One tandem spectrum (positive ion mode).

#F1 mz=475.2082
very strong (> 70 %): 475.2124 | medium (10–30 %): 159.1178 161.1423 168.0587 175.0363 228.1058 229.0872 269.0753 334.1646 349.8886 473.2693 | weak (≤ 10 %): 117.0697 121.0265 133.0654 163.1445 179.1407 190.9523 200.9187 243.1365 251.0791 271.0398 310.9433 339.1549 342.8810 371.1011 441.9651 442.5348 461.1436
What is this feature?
Ion formula probably C27H32NaO6+. Another ion of the same compound would help confirm this. Retention time: 535 s.

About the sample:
Sample origin: Citrus sinensis
Instrument: maXis 4G
Preparation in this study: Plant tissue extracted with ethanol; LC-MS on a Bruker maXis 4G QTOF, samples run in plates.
Strain: Hamlin
Hlb disease rating: 1
Material: Roots
Genotype: rootstock: Swingle
Study: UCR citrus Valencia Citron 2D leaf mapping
